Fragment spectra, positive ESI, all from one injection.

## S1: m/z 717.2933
84.045:50.3% C4H6NO+
84.081:42.9% C5H10N+
86.061:38.4% C4H8NO+
86.097:36.9% C5H12N+
102.055:30.6% C4H8NO2+
117.913:24.4%
129.103:46.5% C6H13N2O+
171.077:37.6%
185.093:27.9% C8H13N2O3+
227.067:28.0% C10H7N6O+
245.079:100.0% C10H9N6O2+
299.137:31.4%
342.168:34.9%
356.112:36.3%
382.941:26.4%
448.188:38.9% C13H30N5O12+
457.160:77.3%
586.201:34.9%
What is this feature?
Likely formula C29H44N6O15 ([M+H]+, ion C29H45N6O15+). This scan alone may not settle the call. tR 0.9 min.

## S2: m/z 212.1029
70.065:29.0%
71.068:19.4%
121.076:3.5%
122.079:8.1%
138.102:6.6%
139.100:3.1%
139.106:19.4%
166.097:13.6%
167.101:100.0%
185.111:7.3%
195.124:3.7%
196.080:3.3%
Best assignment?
Ion formula probably C9H14N3O3+. Some main peaks are unassigned, so the spectrum may be mixed. tR 1.3 min.

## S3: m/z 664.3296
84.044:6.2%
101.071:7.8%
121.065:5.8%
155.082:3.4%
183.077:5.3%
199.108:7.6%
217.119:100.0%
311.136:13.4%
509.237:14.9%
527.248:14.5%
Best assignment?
Low-mass fragments fit 121.065 C8H9O+, 101.071 C4H9N2O+, 84.044 C4H6NO+. Candidate ion formulas, none certain: C29H50N3O14+ (score 0.12, explains 92%). tR 1.3 min.

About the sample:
Organism: Bifidobacterium longum
Mass spectrometer: Orbitrap Fusion Lumos
Preparation in this study: Culture extracted with methanol-water (4:1); reverse-phase C18 LC-MS, positive electrospray, Orbitrap Fusion Lumos.
Sample: treatment: GR-7 (bile salt hydrolase inhibitor) with cholic acid and deoxycholic acid; material: culture; time: 8 hours; extract: methanol-water (4:1); method: C18 reverse phase, positive ESI, Orbitrap Fusion Lumos
Data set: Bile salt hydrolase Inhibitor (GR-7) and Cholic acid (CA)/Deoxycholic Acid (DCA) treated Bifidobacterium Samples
